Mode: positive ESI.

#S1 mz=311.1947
81.077(7)
83.086(6) (C6H11+)
109.086(5)
116.069(9) (C5H10NO2+)
118.081(6)
121.065(7) (C8H9O+)
122.098(5)
123.118(6)
133.100(6) (C10H13+)
149.092(9) (C5H13N2O3+)
156.076(6)
161.093(5)
161.132(7) (C12H17+)
162.048(6)
168.139(40) (C10H18NO+)
171.122(5)
176.041(6)
181.122(6) (C11H17O2+)
187.109(6) (C13H15O+)
196.132(100) (C11H18NO2+)
197.134(9)
247.080(6)
287.145(5)
292.192(14)
293.210(10)
294.210(6)
309.201(11)
311.193(12) (C16H27N2O4+ precursor)
Annotation: C16H27N2O4+; most likely C16H26N2O4 as [M+H]+. No structure assigned. A better scan would help confirm this. Elutes at 212 s.

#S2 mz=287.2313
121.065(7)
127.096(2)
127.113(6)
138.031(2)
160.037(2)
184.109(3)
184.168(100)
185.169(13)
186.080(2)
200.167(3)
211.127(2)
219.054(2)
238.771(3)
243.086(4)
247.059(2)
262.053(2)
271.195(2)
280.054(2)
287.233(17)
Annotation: Ranked ion formulas (unconfirmed): C15H31N2O3+ 0.30. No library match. Elutes at 203 s.

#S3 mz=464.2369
86.099(4)
120.078(4) (C6H11NNa+)
136.037(4)
136.072(3)
137.059(6) (C8H9O2+)
159.091(6) (C10H11N2+)
185.133(6)
185.162(6)
217.127(4)
222.108(6)
233.154(4) (C15H21O2+)
254.068(4)
267.100(4)
268.114(12)
300.135(4)
348.222(4) (C17H31N3NaO3+)
350.205(14)
351.205(4)
358.681(4)
359.125(4)
367.181(16)
369.096(4)
429.195(4)
448.209(4)
461.185(3)
461.281(3)
462.265(5)
464.236(100) (C21H35N3NaO7+ precursor)
Annotation: C21H35N3NaO7+; most likely C21H35N3O7 as [M+Na]+. No structure assigned. Class: Carboxylic acids and derivatives. Another ion of the same compound would help confirm this. Elutes at 196 s.

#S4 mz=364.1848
86.097(10) (C5H12N+)
110.060(18) (C6H8NO+)
116.071(7) (C5H10NO2+)
120.080(13) (C8H10N+)
121.085(8) (C5H13O3+)
137.091(10) (C4H13N2O3+)
153.128(8) (C10H17O+)
179.125(8)
181.067(10)
182.189(7)
193.135(7)
197.116(9) (C11H17O3+)
203.088(9)
207.112(8) (C11H15N2O2+)
221.130(9) (C17H17+)
223.146(7) (C17H19+)
239.134(14)
251.103(15)
251.128(10)
257.188(7)
292.206(9)
309.211(9)
320.196(9) (C17H26N3O3+)
336.192(92) (C17H26N3O4+)
337.193(9)
347.180(8)
353.677(7)
364.185(100) (C18H26N3O5+ precursor)
Annotation: Composition C18H26N3O5+; not identified further. A better scan would help confirm this. Elutes at 204 s.

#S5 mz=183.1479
87.942(5)
90.952(8)
109.102(6)
119.020(5)
127.109(9)
141.959(23)
144.087(5)
155.106(6)
156.078(4)
156.137(100) (C9H18NO+)
157.142(15)
159.964(17)
162.028(9)
165.022(4)
168.121(10)
172.105(6)
177.978(6)
183.147(72) (C10H19N2O+ precursor)
Annotation: Ion formula probably C10H19N2O+. May be an in-source fragment. Elutes at 201 s.

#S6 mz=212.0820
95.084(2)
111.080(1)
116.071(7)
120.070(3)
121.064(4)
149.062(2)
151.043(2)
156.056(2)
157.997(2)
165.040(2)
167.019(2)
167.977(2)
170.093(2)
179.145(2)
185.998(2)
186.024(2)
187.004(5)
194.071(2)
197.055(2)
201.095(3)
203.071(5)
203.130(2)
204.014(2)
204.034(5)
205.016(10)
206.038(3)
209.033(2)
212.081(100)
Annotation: Neutral losses: H2O to 194.071. Low-mass fragments fit 116.071 C5H10NO2+. No confident formula. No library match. Elutes at 210 s.

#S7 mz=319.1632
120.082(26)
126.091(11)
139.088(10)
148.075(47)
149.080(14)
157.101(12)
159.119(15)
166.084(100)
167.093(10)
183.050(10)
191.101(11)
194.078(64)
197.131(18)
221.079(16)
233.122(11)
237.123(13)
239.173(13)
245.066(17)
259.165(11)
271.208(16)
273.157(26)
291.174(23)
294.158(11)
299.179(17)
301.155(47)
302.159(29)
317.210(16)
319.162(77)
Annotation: Ion formula probably C17H23N2O4+. Elutes at 211 s.

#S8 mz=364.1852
84.082(8) (C5H10N+)
95.087(7)
110.058(12) (C6H8NO+)
114.055(8) (C5H8NO2+)
116.068(7)
125.068(5)
128.071(11) (C6H10NO2+)
179.121(7)
183.076(12) (C8H11N2O3+)
193.130(12)
207.108(20)
212.123(5) (C6H18N3O5+)
213.123(6) (C10H17N2O3+)
221.123(11)
223.142(21) (C12H19N2O2+)
239.139(13) (C12H19N2O3+)
240.140(7)
249.121(7) (C13H17N2O3+)
251.107(6) (C17H15O2+)
292.203(9) (C16H26N3O2+)
293.205(6)
308.198(6) (C16H26N3O3+)
317.050(5)
336.137(5)
336.191(100) (C17H26N3O4+)
337.194(16)
338.205(7)
364.185(95) (C18H26N3O5+ precursor)
Annotation: Composition C18H26N3O5+; not identified further. A better scan would help confirm this. Elutes at 206 s.

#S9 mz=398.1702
86.096(3)
104.072(2)
116.068(4)
130.066(10)
159.059(3)
176.068(7) (C10H10NO2+)
209.105(8) (C14H13N2+)
213.123(34) (C10H17N2O3+)
213.159(3)
214.103(2)
214.128(8)
227.116(100) (C14H15N2O+)
228.123(13) (C11H18NO4+)
232.146(2)
246.096(3)
249.100(2)
255.112(43) (C15H15N2O2+)
256.112(8) (C19H14N+)
260.102(2)
283.109(20)
284.109(3)
331.216(2)
351.083(3)
378.357(2)
394.186(3)
396.205(6)
396.263(3)
398.170(87) (C21H24N3O5+ precursor)
Annotation: C21H24N3O5+; most likely C21H23N3O5 as [M+H]+. No structure assigned. Elutes at 206 s.
Chance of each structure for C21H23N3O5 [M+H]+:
O=C(Cc1c[nH]c2ccccc12)C(=O)N1CCCC1C(=O)N1CCCC1C(=O)O (in silico): 0.21
something else: 0.79

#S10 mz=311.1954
81.072(11)
86.098(9)
97.064(12) (C6H9O+)
123.161(6)
132.092(7)
135.114(9)
135.135(7)
140.147(5)
155.006(5)
156.148(7)
165.062(5)
168.070(6)
168.137(67) (C10H18NO+)
169.139(7)
174.063(8)
191.119(6)
196.132(100) (C11H18NO2+)
197.129(6) (C10H17N2O2+)
221.044(10)
247.144(7) (C14H19N2O2+)
263.210(7)
266.260(8)
275.204(6)
291.191(6)
292.094(6)
292.201(9)
295.141(5)
309.127(8)
Annotation: Ion formula probably C16H27N2O4+. Class: Carboxylic acids and derivatives. Elutes at 211 s.

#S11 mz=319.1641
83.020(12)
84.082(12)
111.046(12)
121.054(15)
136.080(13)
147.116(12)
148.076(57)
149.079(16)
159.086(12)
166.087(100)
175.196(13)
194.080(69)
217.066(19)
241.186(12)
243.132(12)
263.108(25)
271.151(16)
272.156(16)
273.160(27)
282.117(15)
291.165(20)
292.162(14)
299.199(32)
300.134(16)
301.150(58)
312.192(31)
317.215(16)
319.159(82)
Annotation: Neutral losses: CH2O2 to 273.160. Low-mass fragments fit 84.082 C5H10N+. No confident formula. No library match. Elutes at 212 s.

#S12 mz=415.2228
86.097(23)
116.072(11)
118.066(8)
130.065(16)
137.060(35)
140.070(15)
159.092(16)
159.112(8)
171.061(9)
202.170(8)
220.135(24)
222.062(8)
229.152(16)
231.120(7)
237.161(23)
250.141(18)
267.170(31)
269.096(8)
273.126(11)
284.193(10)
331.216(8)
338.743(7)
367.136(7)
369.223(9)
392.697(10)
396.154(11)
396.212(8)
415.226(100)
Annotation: Low-mass fragments fit 130.065 C9H8N+, 86.097 C5H12N+. Possible markers: 130.065 (indole methylene), 86.097 (leucine or isoleucine immonium). No confident formula. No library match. Elutes at 197 s.

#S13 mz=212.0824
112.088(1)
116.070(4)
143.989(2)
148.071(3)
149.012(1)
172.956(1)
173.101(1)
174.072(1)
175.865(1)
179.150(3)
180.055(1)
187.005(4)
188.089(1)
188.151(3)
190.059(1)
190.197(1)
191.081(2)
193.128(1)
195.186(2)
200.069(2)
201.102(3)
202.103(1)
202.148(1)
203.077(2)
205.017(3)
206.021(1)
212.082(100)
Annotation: Neutral losses: CH4O to 180.055. No confident formula. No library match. Elutes at 212 s.

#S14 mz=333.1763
107.047(10)
120.081(6) (C8H10N+)
130.065(56) (C9H8N+)
133.100(16) (C10H13+)
135.064(7) (C5H11O4+)
144.083(18)
158.026(7)
163.183(7)
164.075(7)
166.084(8)
171.083(9)
172.109(6) (C10H15NNa+)
191.082(9)
193.100(7) (C15H13+)
212.089(6)
215.102(8)
223.028(8)
236.126(25)
249.051(7)
251.768(6)
258.133(8)
278.099(6)
289.209(8)
315.119(8)
319.140(8)
325.661(7)
331.204(31)
333.174(100) (C16H26N2NaO4+ precursor)
Annotation: Ion formula probably C16H26N2NaO4+. A better scan would help confirm this. Elutes at 208 s.

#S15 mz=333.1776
109.100(4)
114.071(5)
121.104(6)
130.065(4) (C9H8N+)
131.085(4) (C10H11+)
136.119(6)
138.050(4) (C5H9NNaO2+)
141.053(5) (C7H9O3+)
159.115(4)
170.100(5)
172.113(8)
174.060(4)
188.063(6)
213.128(6) (C15H17O+)
216.105(9)
218.105(4)
236.126(19)
237.126(5)
237.155(5) (C11H22N2NaO2+)
242.209(5)
271.209(4)
303.111(6)
309.181(5) (C16H25N2O4+)
315.186(4)
326.172(6)
331.126(5)
331.210(4)
333.176(100) (C16H26N2NaO4+ precursor)
Annotation: Ion formula probably C16H26N2NaO4+. A better scan would help confirm this. Elutes at 209 s.

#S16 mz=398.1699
86.098(3)
116.072(4)
130.063(9) (C9H8N+)
158.059(6) (C10H8NO+)
176.074(3)
209.106(9) (C14H13N2+)
213.097(3)
213.122(25) (C10H17N2O3+)
227.116(100) (C14H15N2O+)
228.120(16)
255.111(42) (C15H15N2O2+)
256.115(7)
283.108(28) (C16H15N2O3+)
284.106(5) (C20H14NO+)
295.114(2)
383.107(2)
398.169(59) (C21H24N3O5+ precursor)
Annotation: C21H24N3O5+; most likely C21H23N3O5 as [M+H]+. No structure assigned. Elutes at 205 s.
Chance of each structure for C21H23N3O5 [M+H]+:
O=C(Cc1c[nH]c2ccccc12)C(=O)N1CCCC1C(=O)N1CCCC1C(=O)O (in silico): 0.21
something else: 0.79

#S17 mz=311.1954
84.045(3)
91.054(4)
95.084(6) (C7H11+)
120.083(4)
168.139(46)
169.137(7)
192.075(4)
196.132(100) (C11H18NO2+)
197.132(4)
200.199(3)
201.094(5)
207.218(4)
212.082(10)
213.124(4) (C10H17N2O3+)
221.087(4)
227.084(3)
240.049(5)
253.170(4)
254.097(3)
265.108(4)
265.250(5)
269.148(4)
289.142(4)
290.097(4)
293.212(13)
309.176(5)
309.203(14)
311.194(12) (C16H27N2O4+ precursor)
Annotation: C16H27N2O4+; most likely C16H26N2O4 as [M+H]+. No structure assigned. A better scan would help confirm this. Elutes at 209 s.

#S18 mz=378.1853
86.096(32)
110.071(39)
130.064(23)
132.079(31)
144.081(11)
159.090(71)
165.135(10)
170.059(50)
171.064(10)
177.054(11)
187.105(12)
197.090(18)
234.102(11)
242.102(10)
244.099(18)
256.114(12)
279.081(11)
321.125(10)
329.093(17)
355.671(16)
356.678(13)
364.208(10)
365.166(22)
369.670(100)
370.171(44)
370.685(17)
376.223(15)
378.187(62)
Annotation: Low-mass fragments fit 144.081 C10H10N+, 86.096 C5H12N+. Possible markers: 86.096 (leucine or isoleucine immonium). No confident formula. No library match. Elutes at 198 s.

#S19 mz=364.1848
110.059(25) (C6H8NO+)
114.055(13) (C5H8NO2+)
116.068(9)
153.139(8)
183.074(14) (C8H11N2O3+)
193.134(19) (C11H17N2O+)
207.113(10) (C11H15N2O2+)
208.117(8) (C8H18NO5+)
211.072(9)
211.137(7)
212.081(8)
212.128(10) (C11H18NO3+)
221.127(21) (C12H17N2O2+)
223.140(20)
238.108(7)
239.136(14) (C12H19N2O3+)
249.122(9) (C13H17N2O3+)
263.190(6)
267.132(8) (C13H19N2O4+)
292.196(19)
308.110(5)
316.065(5)
320.191(19)
323.154(6)
329.225(6)
336.189(99) (C17H26N3O4+)
337.192(26)
364.184(100) (C18H26N3O5+ precursor)
Annotation: Composition C18H26N3O5+; not identified further. A better scan would help confirm this. Elutes at 207 s.

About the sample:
Organism: Mus musculus
Instrument: maXis
Preparation in this study: Feces extracted with ethanol-water (9:1), sulfadimethoxine internal standard; reverse-phase C18 LC-MS, ESI positive, maXis Impact HD.
Study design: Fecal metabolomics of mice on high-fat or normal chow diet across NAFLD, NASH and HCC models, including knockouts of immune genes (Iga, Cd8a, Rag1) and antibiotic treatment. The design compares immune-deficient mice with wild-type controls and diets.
This injection: treatment: high-fat diet; material: feces; time: 5 months; extract: ethanol-water (9:1); method: reverse phase C18, ESI positive, maXis Impact HD; antibiotics: none; health: FVB, NASH driven HCC; strain: C57Bl/6
Project: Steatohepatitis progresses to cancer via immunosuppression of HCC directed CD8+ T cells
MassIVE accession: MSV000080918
